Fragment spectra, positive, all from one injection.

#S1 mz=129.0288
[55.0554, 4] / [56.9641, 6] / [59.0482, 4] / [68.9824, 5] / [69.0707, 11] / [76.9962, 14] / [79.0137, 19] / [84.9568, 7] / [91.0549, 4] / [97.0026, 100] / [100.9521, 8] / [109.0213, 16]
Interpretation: Precursor loses CH4O to 97.0026. Tentative formulas, best first: C4H5N2O3+, score 0.23. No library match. tR 13.0 min.

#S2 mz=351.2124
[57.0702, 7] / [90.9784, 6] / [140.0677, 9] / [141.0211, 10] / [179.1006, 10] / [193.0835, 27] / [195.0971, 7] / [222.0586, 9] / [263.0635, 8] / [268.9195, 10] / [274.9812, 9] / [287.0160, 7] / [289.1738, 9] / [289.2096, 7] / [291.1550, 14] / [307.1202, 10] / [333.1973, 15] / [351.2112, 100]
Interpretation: No confident formula. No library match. tR 13.5 min.

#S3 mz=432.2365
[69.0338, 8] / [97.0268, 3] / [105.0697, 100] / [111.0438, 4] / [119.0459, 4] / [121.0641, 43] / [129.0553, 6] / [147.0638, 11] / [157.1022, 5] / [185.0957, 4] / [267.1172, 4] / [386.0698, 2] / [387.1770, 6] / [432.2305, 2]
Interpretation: Ion formula probably C24H34NO6+. Confidence 0.85. tR 13.3 min.
Peak assignments: m/z 387.1770 C22H27O6+ (loss of C2H7N) | m/z 147.0638 C6H11O4+ | m/z 121.0641 C8H9O+ | m/z 105.0697 C8H9+ | m/z 69.0338 C4H5O+

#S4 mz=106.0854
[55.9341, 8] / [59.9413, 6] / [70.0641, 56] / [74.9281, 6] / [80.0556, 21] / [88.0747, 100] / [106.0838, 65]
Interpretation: Precursor loses H2O to 88.0747, 2 H2O to 70.0641. Tentative formulas, best first: C4H12NO2+, score 0.78. If right, neutral C4H11NO2, [M+H]+. Assuming C4H12NO2+: main product ions: 88.0747 C4H10NO+, 70.0641 C4H8N+. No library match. tR 13.8 min.

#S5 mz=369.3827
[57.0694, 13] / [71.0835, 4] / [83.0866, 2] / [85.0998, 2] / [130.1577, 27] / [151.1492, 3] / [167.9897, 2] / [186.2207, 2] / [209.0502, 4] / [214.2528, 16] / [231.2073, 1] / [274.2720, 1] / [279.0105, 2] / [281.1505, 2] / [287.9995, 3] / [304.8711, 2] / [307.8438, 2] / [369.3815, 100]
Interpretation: Tentative formulas, best first: C23H49N2O+, score 0.31. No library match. tR 13.8 min.

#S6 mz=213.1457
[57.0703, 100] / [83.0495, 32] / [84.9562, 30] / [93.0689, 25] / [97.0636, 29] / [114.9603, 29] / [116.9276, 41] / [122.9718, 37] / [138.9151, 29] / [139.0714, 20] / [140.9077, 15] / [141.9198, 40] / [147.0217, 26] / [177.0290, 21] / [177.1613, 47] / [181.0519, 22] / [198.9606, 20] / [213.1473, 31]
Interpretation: No confident formula. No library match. tR 13.6 min.

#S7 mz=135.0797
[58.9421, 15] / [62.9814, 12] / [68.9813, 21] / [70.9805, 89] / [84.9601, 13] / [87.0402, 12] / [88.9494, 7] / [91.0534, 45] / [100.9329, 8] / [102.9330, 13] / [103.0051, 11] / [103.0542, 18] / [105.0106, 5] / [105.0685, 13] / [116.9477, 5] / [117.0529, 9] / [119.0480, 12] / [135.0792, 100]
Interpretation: C9H11O+; most likely C9H10O as [M+H]+. No structure assigned. tR 13.4 min.

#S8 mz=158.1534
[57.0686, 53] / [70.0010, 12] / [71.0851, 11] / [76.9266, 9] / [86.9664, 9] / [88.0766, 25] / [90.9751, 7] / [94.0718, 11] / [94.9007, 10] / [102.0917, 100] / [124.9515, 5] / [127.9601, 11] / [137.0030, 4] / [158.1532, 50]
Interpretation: C9H20NO+; most likely C9H19NO as [M+H]+. No structure assigned. This scan alone may not settle the call. Confidence 0.91. tR 13.6 min.
Peak assignments: m/z 158.1532 precursor | m/z 102.0917 C5H12NO+ (loss of C4H8) | m/z 71.0851 C5H11+ (loss of C4H9NO) | m/z 57.0686 C4H9+

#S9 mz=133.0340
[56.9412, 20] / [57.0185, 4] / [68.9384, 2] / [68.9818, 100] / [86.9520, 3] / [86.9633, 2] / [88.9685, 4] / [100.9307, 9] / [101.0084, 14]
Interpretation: Probably not a sample metabolite as such: magnesium adduct ion, MgC3H9O4+. Confidence 0.74. tR 13.8 min.

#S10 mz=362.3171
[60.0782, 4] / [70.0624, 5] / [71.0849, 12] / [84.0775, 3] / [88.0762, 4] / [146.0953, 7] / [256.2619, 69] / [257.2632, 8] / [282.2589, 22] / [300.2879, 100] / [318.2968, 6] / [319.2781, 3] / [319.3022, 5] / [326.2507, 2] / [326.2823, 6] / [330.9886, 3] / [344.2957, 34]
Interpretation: No confident formula. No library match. tR 13.8 min.

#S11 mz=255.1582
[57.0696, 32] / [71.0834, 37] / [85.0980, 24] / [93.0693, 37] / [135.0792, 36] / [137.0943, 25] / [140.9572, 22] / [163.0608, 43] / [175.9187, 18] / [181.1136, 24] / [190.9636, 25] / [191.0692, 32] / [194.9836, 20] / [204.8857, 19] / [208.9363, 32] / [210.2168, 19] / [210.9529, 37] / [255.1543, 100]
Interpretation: No confident formula. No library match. tR 13.7 min.

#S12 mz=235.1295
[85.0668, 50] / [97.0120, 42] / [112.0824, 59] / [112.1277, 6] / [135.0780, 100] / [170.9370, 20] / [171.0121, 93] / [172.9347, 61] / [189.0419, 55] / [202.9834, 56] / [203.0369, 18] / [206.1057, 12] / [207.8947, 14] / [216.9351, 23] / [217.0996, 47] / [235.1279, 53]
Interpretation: Ion formula probably C12H20NaO3+. This scan alone may not settle the call. Some main peaks are unassigned, so the spectrum may be mixed. tR 13.5 min.

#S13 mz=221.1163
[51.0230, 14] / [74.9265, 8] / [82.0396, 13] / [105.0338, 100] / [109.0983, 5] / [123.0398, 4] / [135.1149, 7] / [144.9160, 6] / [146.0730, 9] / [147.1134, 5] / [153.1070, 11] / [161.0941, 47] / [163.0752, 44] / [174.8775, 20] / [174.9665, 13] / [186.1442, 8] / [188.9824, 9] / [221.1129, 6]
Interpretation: C13H17O3+; most likely C13H16O3 as [M+H]+. No structure assigned. Confidence 0.74. tR 13.9 min.
Peak assignments: m/z 163.0752 C10H11O2+ (loss of C3H6O) | m/z 105.0338 C7H5O+ | m/z 51.0230 C4H3+

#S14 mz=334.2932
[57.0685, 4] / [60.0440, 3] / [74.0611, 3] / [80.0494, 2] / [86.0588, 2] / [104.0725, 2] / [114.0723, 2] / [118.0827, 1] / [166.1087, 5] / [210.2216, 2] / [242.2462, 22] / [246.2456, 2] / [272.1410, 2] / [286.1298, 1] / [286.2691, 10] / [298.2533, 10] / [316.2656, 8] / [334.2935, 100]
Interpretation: The ion is C18H40NO4+. This scan alone may not settle the call. tR 13.9 min.

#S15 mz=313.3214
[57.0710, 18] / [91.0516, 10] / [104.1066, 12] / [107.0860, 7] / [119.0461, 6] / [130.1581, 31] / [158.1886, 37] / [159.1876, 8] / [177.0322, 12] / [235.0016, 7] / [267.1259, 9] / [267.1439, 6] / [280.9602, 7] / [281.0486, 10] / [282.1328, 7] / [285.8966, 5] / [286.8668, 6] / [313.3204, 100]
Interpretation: Ion formula probably C19H41N2O+. The call may need more than this one scan. tR 13.5 min.

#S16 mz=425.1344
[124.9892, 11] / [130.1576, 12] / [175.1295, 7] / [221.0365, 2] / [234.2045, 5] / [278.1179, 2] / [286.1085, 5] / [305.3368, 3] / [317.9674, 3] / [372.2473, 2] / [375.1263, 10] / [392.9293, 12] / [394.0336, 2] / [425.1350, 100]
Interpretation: The ion is C22H26KO6+. Another ion of the same compound would help confirm this. tR 13.3 min.

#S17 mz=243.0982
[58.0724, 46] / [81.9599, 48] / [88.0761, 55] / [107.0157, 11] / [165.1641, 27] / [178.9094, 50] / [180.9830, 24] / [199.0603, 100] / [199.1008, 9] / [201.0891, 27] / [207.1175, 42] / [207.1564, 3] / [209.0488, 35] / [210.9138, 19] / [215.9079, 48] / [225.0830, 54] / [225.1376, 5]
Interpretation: Ion formula probably C13H16NaO3+. Another ion of the same compound would help confirm this. Some main peaks are unassigned, so the spectrum may be mixed. tR 13.9 min.

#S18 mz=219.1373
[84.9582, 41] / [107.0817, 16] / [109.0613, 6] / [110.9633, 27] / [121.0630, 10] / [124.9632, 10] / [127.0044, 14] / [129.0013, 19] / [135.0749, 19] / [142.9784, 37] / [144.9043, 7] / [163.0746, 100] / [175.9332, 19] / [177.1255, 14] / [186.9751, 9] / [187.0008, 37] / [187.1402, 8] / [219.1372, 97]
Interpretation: The ion is C14H19O2+. Some main peaks are unassigned, so the spectrum may be mixed. tR 14.0 min.

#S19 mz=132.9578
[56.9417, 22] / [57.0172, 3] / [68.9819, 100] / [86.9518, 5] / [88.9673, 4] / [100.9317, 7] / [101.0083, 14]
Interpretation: Likely inorganic or metal-containing ion. Confidence 0.80. tR 13.1 min.

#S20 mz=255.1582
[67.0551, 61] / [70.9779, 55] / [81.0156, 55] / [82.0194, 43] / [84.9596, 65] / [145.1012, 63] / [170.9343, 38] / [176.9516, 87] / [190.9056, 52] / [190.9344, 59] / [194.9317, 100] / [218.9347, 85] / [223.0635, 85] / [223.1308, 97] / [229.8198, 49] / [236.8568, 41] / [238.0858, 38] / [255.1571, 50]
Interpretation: Ion formula probably C14H23O4+. This scan alone may not settle the call. Some main peaks are unassigned, so the spectrum may be mixed. tR 12.9 min.

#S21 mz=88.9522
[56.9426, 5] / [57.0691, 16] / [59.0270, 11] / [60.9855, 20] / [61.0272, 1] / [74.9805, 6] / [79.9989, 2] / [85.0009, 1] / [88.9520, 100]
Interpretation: Likely inorganic or metal-containing ion. Confidence 0.80. tR 13.5 min.

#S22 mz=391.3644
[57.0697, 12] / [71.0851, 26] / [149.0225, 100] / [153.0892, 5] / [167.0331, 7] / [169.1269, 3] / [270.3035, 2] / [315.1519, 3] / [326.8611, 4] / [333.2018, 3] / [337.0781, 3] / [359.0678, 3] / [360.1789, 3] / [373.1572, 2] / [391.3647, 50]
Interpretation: Ion formula probably C23H48N2NaO+. Another ion of the same compound would help confirm this. tR 13.9 min.

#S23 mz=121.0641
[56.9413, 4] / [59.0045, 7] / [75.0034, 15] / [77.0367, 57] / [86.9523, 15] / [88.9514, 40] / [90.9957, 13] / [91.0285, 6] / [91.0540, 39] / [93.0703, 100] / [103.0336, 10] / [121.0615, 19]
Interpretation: Ion formula probably C8H9O+. This scan alone may not settle the call. tR 13.4 min.

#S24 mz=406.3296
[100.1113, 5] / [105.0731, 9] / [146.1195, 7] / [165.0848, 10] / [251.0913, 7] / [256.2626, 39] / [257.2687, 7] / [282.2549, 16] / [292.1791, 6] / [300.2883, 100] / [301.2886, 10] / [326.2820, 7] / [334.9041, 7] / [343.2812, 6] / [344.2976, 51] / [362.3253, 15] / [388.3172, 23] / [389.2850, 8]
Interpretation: C25H44NO3+; most likely C25H43NO3 as [M+H]+. No structure assigned. Confidence 0.80. tR 13.9 min.
Candidates for C25H43NO3 [M+H]+, with the chance of each: 2-hydroxyethyl 4-(hexadecylamino)benzoate, CCCCCCCCCCCCCCCCNc1ccc(C(=O)OCCO)cc1 0.38 | none of these 0.62
Peak assignments: m/z 388.3172 C25H42NO2+ (loss of H2O) | m/z 326.2820 C23H36N+ (loss of C2H8O3) | m/z 301.2886 C22H37+ | m/z 300.2883 C18H38NO2+ | m/z 256.2626 C16H34NO+ | m/z 100.1113 C6H14N+

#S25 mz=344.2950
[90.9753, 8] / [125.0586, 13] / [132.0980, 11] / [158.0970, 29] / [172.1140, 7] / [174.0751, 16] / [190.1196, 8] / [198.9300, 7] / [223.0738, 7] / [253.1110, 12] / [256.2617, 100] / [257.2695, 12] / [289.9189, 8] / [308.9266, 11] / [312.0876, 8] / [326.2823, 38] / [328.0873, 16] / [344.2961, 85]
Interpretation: Tentative formulas, best first: C23H38NO+, score 0.47. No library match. tR 13.8 min.

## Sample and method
Source: Mus musculus
Mass spectrometer: 6545 Q-TOF LC/MS
Study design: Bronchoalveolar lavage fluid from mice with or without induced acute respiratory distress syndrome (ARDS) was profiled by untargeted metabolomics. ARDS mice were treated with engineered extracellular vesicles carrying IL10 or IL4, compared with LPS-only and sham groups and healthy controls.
Treatment: untreated
Extract: chloroform-methanol-water (1:3:1)
Latitude and longitude as deposited: 40.00 N, 83.02 W
Health: healthy
Material: bronchoalveolar lavage fluid
Dataset: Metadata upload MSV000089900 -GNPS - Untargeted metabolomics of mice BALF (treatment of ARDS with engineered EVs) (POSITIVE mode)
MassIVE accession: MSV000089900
